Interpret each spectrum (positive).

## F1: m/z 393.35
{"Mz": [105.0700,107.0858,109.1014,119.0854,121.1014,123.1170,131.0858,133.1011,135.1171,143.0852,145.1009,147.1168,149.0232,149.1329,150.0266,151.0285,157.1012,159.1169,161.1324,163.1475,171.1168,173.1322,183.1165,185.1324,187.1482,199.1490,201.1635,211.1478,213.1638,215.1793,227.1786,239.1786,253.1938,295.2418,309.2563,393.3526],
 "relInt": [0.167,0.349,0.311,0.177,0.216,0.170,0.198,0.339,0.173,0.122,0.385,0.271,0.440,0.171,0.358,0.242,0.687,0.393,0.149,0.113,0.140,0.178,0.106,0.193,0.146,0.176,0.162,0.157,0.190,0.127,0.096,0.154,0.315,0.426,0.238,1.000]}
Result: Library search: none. Formula: undetermined. Fragments with one fitting formula: 159.1169 C12H15+, 157.1012 C12H13+, 147.1168 C11H15+, 145.1009 C11H13+, 133.1011 C10H13+, 131.0858 C10H11+, 109.1014 C8H13+, 107.0858 C8H11+. Retention time: 7.5 min.

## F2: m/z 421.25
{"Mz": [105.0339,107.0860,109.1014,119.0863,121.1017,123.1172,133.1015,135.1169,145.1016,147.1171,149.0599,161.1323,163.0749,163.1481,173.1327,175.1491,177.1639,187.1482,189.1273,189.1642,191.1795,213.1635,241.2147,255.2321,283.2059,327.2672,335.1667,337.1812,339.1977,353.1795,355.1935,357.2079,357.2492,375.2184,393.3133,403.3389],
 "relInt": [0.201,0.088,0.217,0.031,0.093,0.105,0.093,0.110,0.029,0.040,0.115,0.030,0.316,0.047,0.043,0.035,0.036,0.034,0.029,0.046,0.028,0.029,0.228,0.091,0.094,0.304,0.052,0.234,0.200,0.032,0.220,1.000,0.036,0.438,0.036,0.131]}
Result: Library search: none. Formula: undetermined. Fragments with one fitting formula: 135.1169 C10H15+, 133.1015 C10H13+, 123.1172 C9H15+, 109.1014 C8H13+, 107.0860 C8H11+. Retention time: 7.5 min.

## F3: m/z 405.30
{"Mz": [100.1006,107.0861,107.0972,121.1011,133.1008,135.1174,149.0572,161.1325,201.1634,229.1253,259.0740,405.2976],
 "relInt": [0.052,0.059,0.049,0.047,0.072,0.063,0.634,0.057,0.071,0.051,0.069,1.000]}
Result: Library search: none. Formula: undetermined. Fragments with one fitting formula: 161.1325 C12H17+, 135.1174 C10H15+, 133.1008 C10H13+, 107.0861 C8H11+. Retention time: 7.5 min.

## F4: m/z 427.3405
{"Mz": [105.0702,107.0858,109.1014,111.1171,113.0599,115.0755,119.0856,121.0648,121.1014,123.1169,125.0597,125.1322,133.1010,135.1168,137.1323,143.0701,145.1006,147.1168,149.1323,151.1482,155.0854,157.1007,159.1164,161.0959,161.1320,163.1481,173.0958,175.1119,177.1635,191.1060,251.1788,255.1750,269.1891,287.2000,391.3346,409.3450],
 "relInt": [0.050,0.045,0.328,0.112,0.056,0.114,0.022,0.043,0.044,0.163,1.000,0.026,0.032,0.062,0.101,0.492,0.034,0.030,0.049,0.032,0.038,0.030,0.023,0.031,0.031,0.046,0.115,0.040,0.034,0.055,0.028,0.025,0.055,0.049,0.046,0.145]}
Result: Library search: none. Formula: undetermined. Fragments with one fitting formula: 143.0701 C7H11O3+, 137.1323 C10H17+, 135.1168 C10H15+, 125.0597 C7H9O2+, 123.1169 C9H15+, 115.0755 C6H11O2+, 111.1171 C8H15+, 109.1014 C8H13+. Retention time: 7.5 min.

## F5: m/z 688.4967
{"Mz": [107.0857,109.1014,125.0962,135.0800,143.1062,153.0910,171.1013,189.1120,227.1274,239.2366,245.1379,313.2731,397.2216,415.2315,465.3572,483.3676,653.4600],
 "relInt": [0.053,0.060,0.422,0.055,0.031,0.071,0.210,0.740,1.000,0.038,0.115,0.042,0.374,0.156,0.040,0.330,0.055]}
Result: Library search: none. Formula: undetermined. Fragments with one fitting formula: 171.1013 C9H15O3+, 125.0962 C8H13O+, 109.1014 C8H13+, 107.0857 C8H11+. Retention time: 7.5 min.

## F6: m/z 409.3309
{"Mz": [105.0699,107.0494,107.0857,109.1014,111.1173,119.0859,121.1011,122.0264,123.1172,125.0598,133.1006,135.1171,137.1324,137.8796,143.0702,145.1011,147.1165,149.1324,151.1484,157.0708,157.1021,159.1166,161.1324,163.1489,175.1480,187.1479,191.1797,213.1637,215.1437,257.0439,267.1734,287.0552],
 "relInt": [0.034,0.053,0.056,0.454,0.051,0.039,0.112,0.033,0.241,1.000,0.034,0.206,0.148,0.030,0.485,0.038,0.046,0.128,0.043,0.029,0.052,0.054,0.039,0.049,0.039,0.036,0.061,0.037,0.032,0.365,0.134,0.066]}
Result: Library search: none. Formula: undetermined. Fragments with one fitting formula: 149.1324 C11H17+, 143.0702 C7H11O3+, 137.1324 C10H17+, 135.1171 C10H15+, 125.0598 C7H9O2+, 123.1172 C9H15+, 109.1014 C8H13+, 107.0857 C8H11+. Retention time: 7.5 min.

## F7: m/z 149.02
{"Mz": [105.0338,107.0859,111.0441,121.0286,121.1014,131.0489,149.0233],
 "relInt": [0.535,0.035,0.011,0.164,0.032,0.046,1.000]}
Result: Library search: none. Formula: undetermined. Retention time: 7.5 min.

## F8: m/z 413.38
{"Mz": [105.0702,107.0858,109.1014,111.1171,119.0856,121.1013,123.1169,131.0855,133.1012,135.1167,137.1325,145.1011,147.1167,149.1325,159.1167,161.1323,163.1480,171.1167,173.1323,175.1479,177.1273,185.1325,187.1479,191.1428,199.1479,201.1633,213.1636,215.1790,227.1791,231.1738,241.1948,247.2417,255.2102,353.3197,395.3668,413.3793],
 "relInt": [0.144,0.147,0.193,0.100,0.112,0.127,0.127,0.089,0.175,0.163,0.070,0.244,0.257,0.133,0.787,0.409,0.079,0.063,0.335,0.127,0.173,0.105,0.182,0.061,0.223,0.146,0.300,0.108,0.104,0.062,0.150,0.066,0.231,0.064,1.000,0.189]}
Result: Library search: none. Formula: undetermined. Fragments with one fitting formula: 173.1323 C13H17+, 161.1323 C12H17+, 159.1167 C12H15+, 147.1167 C11H15+, 145.1011 C11H13+, 135.1167 C10H15+, 133.1012 C10H13+, 109.1014 C8H13+. Retention time: 7.6 min.

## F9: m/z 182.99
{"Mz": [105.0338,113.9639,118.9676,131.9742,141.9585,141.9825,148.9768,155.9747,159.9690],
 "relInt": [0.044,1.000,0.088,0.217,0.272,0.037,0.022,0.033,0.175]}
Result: Likely inorganic or metal-containing ion. Retention time: 7.6 min.

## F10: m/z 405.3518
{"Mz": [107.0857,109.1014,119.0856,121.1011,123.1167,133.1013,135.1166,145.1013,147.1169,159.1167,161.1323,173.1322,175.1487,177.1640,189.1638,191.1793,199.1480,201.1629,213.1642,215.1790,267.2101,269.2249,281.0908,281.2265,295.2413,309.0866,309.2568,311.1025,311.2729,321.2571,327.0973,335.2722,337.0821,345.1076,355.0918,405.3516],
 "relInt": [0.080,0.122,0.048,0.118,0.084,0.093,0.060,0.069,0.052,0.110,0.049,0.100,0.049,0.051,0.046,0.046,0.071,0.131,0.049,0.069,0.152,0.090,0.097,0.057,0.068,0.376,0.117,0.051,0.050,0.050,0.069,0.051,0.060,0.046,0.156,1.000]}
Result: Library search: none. Formula: undetermined. Fragments with one fitting formula: 173.1322 C13H17+, 159.1167 C12H15+, 145.1013 C11H13+, 135.1166 C10H15+, 133.1013 C10H13+, 123.1167 C9H15+, 109.1014 C8H13+, 107.0857 C8H11+. Retention time: 7.6 min.

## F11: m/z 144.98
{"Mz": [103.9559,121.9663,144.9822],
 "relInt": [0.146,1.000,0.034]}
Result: Likely inorganic or metal-containing ion. Retention time: 7.6 min.

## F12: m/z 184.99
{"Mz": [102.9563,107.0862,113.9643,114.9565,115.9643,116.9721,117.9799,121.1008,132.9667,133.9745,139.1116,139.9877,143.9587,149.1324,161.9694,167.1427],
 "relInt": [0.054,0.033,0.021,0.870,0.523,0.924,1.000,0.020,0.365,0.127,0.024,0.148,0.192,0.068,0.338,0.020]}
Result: Likely inorganic or metal-containing ion. Retention time: 7.6 min.

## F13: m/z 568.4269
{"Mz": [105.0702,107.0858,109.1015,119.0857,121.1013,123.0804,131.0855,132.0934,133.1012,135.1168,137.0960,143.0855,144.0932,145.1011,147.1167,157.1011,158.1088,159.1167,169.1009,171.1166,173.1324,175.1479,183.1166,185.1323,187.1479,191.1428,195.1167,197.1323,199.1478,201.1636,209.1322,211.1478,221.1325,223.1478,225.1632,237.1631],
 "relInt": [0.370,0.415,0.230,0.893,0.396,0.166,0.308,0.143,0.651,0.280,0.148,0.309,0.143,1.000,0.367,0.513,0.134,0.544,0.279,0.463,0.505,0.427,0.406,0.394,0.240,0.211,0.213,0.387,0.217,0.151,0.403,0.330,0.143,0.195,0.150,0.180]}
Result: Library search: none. Formula: undetermined. Fragments with one fitting formula: 173.1324 C13H17+, 171.1166 C13H15+, 159.1167 C12H15+, 157.1011 C12H13+, 145.1011 C11H13+, 133.1012 C10H13+, 119.0857 C9H11+, 107.0858 C8H11+. Retention time: 7.6 min.

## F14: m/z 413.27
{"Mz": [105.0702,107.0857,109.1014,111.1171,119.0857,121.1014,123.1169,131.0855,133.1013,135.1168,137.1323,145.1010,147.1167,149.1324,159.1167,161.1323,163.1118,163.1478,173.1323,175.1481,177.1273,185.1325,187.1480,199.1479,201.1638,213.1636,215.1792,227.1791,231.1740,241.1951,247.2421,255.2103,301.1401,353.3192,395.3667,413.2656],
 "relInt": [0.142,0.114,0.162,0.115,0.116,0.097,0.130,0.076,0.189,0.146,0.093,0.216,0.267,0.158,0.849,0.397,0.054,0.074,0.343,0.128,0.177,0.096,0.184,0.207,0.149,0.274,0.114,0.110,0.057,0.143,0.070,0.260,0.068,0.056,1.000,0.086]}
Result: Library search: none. Formula: undetermined. Fragments with one fitting formula: 173.1323 C13H17+, 161.1323 C12H17+, 159.1167 C12H15+, 149.1324 C11H17+, 147.1167 C11H15+, 145.1010 C11H13+, 133.1013 C10H13+, 109.1014 C8H13+. Retention time: 7.6 min.

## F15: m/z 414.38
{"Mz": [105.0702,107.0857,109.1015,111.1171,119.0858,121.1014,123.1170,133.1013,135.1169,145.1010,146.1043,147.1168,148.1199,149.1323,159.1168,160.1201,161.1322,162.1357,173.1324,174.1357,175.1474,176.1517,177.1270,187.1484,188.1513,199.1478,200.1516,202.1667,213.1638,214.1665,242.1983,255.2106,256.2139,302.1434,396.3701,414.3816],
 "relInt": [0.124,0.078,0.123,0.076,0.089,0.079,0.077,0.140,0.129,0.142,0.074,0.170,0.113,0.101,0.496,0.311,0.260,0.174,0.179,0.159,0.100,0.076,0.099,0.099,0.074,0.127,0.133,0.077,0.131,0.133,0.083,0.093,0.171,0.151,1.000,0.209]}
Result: Ion formula C29H49O+; adduct and structure open. The selected precursor is its M+1 isotope peak. Retention time: 7.6 min.

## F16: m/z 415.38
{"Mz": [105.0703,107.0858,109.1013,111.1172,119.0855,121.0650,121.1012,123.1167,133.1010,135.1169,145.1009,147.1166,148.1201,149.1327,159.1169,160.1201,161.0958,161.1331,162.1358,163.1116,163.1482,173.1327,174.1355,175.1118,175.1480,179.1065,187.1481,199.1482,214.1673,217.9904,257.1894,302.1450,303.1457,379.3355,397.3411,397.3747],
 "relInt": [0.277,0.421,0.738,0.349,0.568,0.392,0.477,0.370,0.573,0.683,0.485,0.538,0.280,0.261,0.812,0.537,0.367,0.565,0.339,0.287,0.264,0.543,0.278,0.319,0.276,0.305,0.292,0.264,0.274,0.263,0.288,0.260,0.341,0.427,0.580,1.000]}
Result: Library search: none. Formula: undetermined. Fragments with one fitting formula: 173.1327 C13H17+, 161.1331 C12H17+, 159.1169 C12H15+, 147.1166 C11H15+, 135.1169 C10H15+, 133.1010 C10H13+, 119.0855 C9H11+, 109.1013 C8H13+. Retention time: 7.6 min.

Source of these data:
The study covers: Homo sapiens, Felis catus
Instrument: qExactive
Method: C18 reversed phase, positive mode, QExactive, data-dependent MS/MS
Extract: 70% methanol swab extract
Data set: Fermentation Festival Samples GNPS
Keywords: Fermentation
Repository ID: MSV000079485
